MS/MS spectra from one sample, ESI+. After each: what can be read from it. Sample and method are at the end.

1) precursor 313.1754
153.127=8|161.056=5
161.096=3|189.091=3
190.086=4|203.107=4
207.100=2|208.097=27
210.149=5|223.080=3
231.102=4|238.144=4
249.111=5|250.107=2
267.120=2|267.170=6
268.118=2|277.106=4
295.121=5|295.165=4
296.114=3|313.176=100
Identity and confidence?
Tentative composition C15H25N2O5+. Another ion of the same compound would help confirm this. Estimated probability 0.88. Observed at 226 s.

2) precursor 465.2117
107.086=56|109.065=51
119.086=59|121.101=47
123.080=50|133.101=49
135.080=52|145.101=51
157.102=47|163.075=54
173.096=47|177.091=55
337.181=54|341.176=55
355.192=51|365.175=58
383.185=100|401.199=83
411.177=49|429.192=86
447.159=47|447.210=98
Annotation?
C24H33O9+; most likely C24H32O9 as [M+H]+. No structure assigned. Estimated probability 0.84. Observed at 392 s.

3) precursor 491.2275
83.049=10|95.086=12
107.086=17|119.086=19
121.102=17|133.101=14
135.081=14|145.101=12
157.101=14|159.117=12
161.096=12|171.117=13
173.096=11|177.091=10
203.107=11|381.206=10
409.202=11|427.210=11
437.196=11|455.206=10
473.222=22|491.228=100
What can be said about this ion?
C26H35O9+; most likely C26H34O9 as [M+H]+. No structure assigned. Estimated probability 0.83. Observed at 447 s.
Ranked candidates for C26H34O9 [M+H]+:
Terreusterpene D, C=C1CC2C3(C)CCC(=O)C(C)(C)C3C(=O)C3(O)OC(=O)C(C1(C)C(=O)C(C)(O)C(=O)OC)C23C 0.19
something else 0.81

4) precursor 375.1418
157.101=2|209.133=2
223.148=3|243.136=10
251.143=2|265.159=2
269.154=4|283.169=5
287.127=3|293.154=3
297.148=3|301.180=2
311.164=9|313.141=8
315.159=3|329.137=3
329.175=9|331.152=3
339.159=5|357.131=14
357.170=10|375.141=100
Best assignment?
Composition C18H24NaO7+; not identified further. A better scan would help confirm this. Estimated probability 0.91. Observed at 448 s.

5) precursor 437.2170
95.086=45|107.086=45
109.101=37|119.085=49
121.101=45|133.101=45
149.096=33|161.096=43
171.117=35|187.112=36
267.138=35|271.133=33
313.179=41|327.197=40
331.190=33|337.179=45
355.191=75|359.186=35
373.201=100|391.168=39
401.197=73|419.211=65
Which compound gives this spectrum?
C23H33O8+; most likely C23H32O8 as [M+H]+. No structure assigned. Estimated probability 0.83. Observed at 450 s.

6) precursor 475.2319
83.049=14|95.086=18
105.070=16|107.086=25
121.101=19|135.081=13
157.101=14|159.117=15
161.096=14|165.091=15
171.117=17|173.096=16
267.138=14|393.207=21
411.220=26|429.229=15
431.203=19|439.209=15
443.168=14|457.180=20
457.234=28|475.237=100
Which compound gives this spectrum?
Tentative composition C26H35O8+. Estimated probability 0.63. Observed at 461 s.

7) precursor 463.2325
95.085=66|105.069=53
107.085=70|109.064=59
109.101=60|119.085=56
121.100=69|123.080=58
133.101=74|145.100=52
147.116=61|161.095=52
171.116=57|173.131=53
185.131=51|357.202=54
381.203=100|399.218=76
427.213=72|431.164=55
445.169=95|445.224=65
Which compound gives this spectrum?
Composition C25H35O8+; not identified further. Observed at 466 s.

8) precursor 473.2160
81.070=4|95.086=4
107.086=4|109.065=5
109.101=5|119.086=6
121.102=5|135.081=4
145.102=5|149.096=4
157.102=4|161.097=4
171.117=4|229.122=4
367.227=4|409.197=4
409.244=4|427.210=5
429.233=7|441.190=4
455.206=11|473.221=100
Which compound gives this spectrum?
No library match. No formula scored well. Precursor loses H2O to 455.206, CH4O to 441.190, CH2O2 to 427.210. Low-mass fragments fit 145.102 C11H13+, 121.102 C9H13+, 119.086 C9H11+, 109.101 C8H13+, 109.065 C7H9O+. Observed at 473 s.

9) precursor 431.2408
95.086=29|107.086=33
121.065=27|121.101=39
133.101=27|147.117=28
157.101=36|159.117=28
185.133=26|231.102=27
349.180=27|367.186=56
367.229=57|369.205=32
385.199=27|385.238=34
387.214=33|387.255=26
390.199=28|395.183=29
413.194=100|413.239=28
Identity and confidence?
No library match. No formula scored well. Precursor loses C2H6O to 385.199. Low-mass fragments fit 159.117 C12H15+, 157.101 C12H13+, 121.101 C9H13+, 107.086 C8H11+, 95.086 C7H11+. Observed at 494 s.

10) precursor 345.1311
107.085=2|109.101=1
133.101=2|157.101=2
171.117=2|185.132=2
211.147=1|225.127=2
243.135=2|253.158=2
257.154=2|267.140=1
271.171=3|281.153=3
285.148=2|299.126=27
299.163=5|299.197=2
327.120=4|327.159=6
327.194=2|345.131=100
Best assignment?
Tentative composition C17H22NaO6+. Estimated probability 0.59. Observed at 533 s.

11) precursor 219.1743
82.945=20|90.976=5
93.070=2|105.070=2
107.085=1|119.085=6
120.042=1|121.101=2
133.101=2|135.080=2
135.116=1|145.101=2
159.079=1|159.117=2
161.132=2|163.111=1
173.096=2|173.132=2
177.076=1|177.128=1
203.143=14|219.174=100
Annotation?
Composition C15H23O+; not identified further. Estimated probability 0.94. Observed at 618 s.
Ranked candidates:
3,5-Di-tert-butyl-4-hydroxybenzyl alcohol, CC(C)(C)c1cc(CO)cc(C(C)(C)C)c1O as [M+H-H2O]+ 0.30
3,5-Di-tert-butylbenzaldehyde, CC(C)(C)c1cc(C=O)cc(C(C)(C)C)c1 as [M+H]+ 0.07
something else 0.63

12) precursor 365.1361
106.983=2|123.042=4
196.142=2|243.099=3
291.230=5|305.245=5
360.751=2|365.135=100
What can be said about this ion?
Tentative composition C20H22NaO5+. A better scan would help confirm this. Observed at 633 s.

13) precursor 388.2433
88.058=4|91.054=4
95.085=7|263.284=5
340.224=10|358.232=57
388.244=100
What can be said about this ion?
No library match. No formula scored well. Precursor loses CH2O to 358.232. Low-mass fragments fit 95.085 C7H11+, 91.054 C7H7+. Observed at 646 s.

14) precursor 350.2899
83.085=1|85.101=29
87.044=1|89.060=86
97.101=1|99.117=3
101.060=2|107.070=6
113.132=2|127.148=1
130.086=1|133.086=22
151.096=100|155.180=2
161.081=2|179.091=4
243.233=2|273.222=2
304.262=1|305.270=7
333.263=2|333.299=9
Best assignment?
Tentative composition C18H40NO5+. Estimated probability 0.66. Observed at 661 s.

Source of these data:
Source given for the study: environmental samples
Mass spectrometer: Q Exactive
Preparation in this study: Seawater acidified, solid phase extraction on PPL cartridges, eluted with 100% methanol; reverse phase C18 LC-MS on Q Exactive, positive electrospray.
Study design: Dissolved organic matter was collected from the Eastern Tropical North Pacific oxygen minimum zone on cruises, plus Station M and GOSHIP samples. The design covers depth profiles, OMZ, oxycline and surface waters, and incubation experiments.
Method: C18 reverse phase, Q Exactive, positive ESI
Extract: solid phase extraction (PPL), methanol
Material: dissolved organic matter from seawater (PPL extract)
Data set: Lab ETNP 2017 and 2018
Keywords: DOM, marine metabolomes
Repository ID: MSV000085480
